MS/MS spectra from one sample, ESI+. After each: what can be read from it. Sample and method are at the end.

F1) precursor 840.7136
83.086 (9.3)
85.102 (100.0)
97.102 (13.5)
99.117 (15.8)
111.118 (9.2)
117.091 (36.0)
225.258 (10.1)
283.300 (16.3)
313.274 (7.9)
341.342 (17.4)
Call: Fragment formulas: 341.342 C22H45O2+, 283.300 C19H39O+, 117.091 C6H13O2+, 85.102 C6H13+. Likely formula C46H94O11 ([M+NH4]+, ion C46H98NO11+). Eluted at 577 s.
Chance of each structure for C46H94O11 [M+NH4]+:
CCCCCCCCCCCCCCCCOCC(C)OCC(C)OCC(C)OCC(C)OCC(C)OCC(C)OCC(C)OCC(C)OCC(C)OCC(C)O (in silico): 20%
other: 80%

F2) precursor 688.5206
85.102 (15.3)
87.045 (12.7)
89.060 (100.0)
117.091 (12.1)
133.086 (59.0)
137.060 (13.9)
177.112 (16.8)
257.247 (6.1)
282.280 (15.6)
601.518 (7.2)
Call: [M+NH4]+ of C34H70O12; a weak lead is CCCCCCCCCCCCOCCOCCOCCOCCOCCOCCOCCOCCOCCOCCOCCO or something close to it. Likely class: Organooxygen compounds. Eluted at 586 s.
Chance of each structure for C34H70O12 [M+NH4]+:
CCCCCCCCCCCCOCCOCCOCCOCCOCCOCCOCCOCCOCCOCCOCCO: 56%
other: 44%

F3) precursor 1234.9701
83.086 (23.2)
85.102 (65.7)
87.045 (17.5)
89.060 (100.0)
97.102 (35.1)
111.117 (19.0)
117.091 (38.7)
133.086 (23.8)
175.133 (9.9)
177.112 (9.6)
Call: Likely formula C36H64O7 ([2M+NH4]+, ion C72H132NO14+). Another ion of the same compound would help confirm this. Eluted at 628 s.

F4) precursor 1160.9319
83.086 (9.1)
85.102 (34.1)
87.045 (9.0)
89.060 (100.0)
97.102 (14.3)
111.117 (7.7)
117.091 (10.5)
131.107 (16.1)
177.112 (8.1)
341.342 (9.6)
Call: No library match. Formula: undetermined. Low-mass fragments fit 131.107 C7H15O2+, 89.060 C4H9O2+, 85.102 C6H13+. Eluted at 719 s.

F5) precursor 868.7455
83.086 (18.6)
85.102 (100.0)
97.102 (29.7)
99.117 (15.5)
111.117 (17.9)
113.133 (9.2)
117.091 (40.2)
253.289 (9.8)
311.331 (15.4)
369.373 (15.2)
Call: Likely formula C48H98O11 ([M+NH4]+, ion C48H102NO11+). Eluted at 736 s.
Chance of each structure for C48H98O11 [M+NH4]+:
CCCCCCCCCCCCCCCCCCOCC(C)OCC(C)OCC(C)OCC(C)OCC(C)OCC(C)OCC(C)OCC(C)OCC(C)OCC(C)O (in silico): 18%
other: 82%

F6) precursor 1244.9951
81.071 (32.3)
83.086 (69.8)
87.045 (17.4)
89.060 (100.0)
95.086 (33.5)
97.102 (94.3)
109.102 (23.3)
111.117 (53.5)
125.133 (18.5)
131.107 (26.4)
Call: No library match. Formula: undetermined. Low-mass fragments fit 97.102 C7H13+, 89.060 C4H9O2+, 83.086 C6H11+. Eluted at 802 s.

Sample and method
Species: Mus musculus
Mass spectrometer: Q Exactive
Study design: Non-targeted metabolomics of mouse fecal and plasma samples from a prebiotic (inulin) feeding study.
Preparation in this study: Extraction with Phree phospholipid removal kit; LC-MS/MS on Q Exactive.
Sample: treatment: inulin prebiotic; material: plasma; extract: Phree phospholipid removal kit
Data set: Plasma and Fecal Samples
Tags: metabolomics, plasma
MassIVE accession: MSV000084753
